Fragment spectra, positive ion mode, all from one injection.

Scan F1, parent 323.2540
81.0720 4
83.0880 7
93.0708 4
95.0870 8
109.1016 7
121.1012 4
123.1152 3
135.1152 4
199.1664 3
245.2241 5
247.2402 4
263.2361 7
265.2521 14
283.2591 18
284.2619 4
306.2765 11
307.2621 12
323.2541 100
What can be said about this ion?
Precursor loses C2H4O2 to 263.2361. The ion is C20H35O3+. A better scan would help confirm this. Eluted at 6.3 min.
Structure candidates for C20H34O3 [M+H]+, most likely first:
- 0.19 oxiren-2-yl (Z)-octadec-9-enoate, CCCCCCCCC=CCCCCCCCC(=O)OC1=CO1
- 0.09 3-[(E)-hexadec-1-enyl]oxolane-2,5-dione, CCCCCCCCCCCCCCC=CC1CC(=O)OC1=O
- 0.03 3-hexadec-8-enyloxolane-2,5-dione, CCCCCCCC=CCCCCCCCC1CC(=O)OC1=O
- 0.69 not listed

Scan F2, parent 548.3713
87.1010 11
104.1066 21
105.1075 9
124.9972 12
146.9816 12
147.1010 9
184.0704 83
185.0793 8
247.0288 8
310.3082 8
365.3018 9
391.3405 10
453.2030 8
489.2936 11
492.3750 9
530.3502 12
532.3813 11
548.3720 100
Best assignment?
A weak lead: LPC 20:2, C28H54NO7P, [M+H]+. Eluted at 6.6 min.

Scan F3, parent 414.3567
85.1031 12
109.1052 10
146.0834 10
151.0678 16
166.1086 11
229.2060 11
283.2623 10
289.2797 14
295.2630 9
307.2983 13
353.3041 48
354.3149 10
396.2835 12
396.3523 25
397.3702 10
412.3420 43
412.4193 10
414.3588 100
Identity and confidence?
Best ion formula, uncertain: C24H48NO4+. Eluted at 6.4 min.

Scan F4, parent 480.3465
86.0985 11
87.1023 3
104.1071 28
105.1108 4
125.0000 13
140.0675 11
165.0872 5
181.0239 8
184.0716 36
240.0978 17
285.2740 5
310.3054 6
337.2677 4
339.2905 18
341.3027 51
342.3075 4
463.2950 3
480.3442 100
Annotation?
Ion C24H51NO6P+, likely [M+H]+ of C24H50NO6P; structure open. Likely class: Glycerophospholipids. A better scan would help confirm this. Eluted at 6.4 min.

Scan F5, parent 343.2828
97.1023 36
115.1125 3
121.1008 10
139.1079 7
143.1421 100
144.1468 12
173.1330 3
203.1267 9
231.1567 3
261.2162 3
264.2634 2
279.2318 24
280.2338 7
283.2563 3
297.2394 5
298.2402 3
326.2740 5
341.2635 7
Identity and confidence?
Best ion formula, uncertain: C20H39O4+. Eluted at 6.4 min.
Structure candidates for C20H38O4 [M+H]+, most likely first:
- 0.33 1-O-ethyl 10-O-octyl decanedioate, CCCCCCCCOC(=O)CCCCCCCCC(=O)OCC
- 0.67 not listed

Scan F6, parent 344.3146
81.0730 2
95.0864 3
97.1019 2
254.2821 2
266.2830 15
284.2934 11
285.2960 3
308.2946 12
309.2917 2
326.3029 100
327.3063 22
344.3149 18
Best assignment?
Precursor loses H2O to 326.3029, 2 H2O to 308.2946, C2H4O2 to 284.2934. Probably Cer 20:0;O2, C20H41NO3, as [M+H]+. Eluted at 6.4 min.

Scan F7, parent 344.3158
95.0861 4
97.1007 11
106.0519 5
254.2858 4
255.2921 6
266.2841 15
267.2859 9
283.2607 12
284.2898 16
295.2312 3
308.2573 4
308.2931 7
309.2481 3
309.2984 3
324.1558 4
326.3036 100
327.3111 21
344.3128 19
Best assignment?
Precursor loses H2O to 326.3036. Probably Cer 20:0;O2, C20H41NO3, as [M+H]+. Eluted at 6.5 min.

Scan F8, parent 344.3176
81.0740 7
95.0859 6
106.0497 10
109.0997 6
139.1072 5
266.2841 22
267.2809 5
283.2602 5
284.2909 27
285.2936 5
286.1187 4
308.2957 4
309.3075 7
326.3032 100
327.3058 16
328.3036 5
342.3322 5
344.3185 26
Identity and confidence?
A weak lead: Cer 20:0;O2, C20H41NO3, [M+H]+. Eluted at 6.4 min.

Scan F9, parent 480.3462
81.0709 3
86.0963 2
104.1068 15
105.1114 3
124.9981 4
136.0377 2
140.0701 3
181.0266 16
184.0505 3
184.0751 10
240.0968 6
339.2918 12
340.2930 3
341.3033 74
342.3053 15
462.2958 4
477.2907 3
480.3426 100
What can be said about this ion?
Ion C24H51NO6P+, likely [M+H]+ of C24H50NO6P; structure open. Likely class: Glycerophospholipids. A better scan would help confirm this. Eluted at 6.4 min.

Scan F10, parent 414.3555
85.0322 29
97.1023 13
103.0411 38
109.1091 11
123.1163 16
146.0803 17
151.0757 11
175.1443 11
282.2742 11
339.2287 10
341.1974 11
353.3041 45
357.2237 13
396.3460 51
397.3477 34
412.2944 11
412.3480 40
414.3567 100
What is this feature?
Precursor loses H2O to 396.3460. Best ion formula, uncertain: C24H48NO4+. Eluted at 6.4 min.

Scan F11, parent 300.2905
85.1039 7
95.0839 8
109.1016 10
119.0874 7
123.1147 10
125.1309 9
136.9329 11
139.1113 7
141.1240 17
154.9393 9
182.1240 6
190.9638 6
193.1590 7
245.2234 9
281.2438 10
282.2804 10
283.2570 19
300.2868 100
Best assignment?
Precursor loses H2O to 282.2804. The ion is C18H38NO2+. A better scan would help confirm this. Eluted at 6.6 min.

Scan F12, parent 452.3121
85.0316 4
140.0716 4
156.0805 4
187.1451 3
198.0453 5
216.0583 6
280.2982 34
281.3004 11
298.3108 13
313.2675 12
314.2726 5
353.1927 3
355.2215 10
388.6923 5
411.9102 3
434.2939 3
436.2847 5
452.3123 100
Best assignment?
Best ion formula, uncertain: C22H47NO6P+. A better scan would help confirm this. Eluted at 6.6 min.

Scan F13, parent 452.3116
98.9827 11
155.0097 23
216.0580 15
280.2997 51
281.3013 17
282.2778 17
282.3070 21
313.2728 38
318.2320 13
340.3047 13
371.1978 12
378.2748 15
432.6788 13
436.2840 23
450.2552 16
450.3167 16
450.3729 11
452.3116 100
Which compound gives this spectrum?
Best ion formula, uncertain: C22H47NO6P+. A better scan would help confirm this. Eluted at 6.5 min.

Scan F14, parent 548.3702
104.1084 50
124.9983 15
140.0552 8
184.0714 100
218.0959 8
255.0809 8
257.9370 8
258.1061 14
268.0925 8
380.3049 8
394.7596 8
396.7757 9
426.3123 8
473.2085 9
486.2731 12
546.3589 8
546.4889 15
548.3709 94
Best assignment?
A weak lead: LPC 20:2, C28H54NO7P, [M+H]+. Eluted at 6.6 min.

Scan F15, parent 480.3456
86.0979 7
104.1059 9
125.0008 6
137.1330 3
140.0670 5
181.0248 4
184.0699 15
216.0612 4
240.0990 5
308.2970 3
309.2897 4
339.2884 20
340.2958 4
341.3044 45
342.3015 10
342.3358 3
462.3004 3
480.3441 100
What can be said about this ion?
A weak lead: LPC O-16:1, C24H50NO6P, [M+H]+. A better scan would help confirm this. Eluted at 6.4 min.

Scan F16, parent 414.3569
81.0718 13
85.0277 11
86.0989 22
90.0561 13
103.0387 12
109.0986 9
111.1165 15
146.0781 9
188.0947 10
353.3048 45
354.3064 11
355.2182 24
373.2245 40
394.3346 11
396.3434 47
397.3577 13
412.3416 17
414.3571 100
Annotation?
Best ion formula, uncertain: C24H48NO4+. Eluted at 6.5 min.

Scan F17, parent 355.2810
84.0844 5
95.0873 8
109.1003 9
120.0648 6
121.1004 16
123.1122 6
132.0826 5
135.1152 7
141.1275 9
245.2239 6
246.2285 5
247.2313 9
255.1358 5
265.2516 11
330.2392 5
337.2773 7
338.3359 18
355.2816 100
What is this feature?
Ion C21H39O4+, likely [M+H]+ of C21H38O4; structure open. Eluted at 6.6 min.

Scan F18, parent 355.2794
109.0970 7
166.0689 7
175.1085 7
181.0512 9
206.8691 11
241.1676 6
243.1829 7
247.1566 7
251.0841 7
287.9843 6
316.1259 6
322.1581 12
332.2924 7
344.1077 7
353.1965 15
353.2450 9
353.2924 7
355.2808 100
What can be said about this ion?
Best ion formula, uncertain: C21H39O4+. A better scan would help confirm this. Eluted at 6.4 min.

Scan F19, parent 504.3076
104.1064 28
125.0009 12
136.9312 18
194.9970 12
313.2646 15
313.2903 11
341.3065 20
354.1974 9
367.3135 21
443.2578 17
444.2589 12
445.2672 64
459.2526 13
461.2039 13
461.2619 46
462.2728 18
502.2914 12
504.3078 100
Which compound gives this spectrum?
Precursor loses C2H7N to 459.2526. A weak lead: LPE 18:0, C23H48NO7P, [M+Na]+. A better scan would help confirm this. Eluted at 6.6 min.

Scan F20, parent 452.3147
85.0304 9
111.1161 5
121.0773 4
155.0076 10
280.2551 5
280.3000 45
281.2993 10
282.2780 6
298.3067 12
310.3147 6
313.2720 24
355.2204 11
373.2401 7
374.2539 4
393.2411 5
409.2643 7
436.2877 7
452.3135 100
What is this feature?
Precursor loses C3H9N to 393.2411. Best ion formula, uncertain: C22H47NO6P+. A better scan would help confirm this. Eluted at 6.5 min.

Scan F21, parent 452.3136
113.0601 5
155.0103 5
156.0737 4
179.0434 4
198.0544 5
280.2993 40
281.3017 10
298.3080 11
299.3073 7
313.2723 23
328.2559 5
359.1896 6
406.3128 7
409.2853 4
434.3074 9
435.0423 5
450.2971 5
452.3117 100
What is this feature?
Precursor loses H2O to 434.3074, CH2O2 to 406.3128. Best ion formula, uncertain: C22H47NO6P+. A better scan would help confirm this. Eluted at 6.5 min.

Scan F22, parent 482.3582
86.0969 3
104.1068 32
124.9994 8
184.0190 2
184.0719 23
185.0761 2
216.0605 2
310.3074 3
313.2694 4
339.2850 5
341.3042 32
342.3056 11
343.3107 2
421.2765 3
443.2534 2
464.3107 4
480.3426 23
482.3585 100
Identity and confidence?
Probably LPC O-16:0, C24H52NO6P, as [M+H]+. Eluted at 6.5 min.

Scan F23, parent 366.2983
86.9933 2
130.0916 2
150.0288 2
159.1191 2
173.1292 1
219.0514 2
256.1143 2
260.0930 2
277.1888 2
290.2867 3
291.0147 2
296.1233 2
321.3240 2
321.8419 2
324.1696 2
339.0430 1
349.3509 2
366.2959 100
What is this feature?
The ion is C20H41NNaO3+. Another ion of the same compound would help confirm this. Eluted at 6.4 min.

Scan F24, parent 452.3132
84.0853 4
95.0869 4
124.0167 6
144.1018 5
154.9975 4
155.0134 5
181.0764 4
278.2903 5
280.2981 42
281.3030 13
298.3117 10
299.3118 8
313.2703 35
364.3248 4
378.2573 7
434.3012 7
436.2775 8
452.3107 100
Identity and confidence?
Precursor loses H2O to 434.3012. Best ion formula, uncertain: C22H47NO6P+. A better scan would help confirm this. Eluted at 6.6 min.

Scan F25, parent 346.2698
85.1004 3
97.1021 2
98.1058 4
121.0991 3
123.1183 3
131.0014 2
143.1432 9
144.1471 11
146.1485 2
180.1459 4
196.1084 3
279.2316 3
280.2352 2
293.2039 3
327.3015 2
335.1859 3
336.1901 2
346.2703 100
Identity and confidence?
Best ion formula, uncertain: C22H36NO2+. A better scan would help confirm this. Eluted at 6.4 min.

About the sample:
Source: Homo sapiens
Mass spectrometer: impact
Extract: ethanol-water (9:1)
Material: feces
Clinical group: healthy
Time: day 12
Method: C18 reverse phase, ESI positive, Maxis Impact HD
Dataset: Malawi Legume Study
Repository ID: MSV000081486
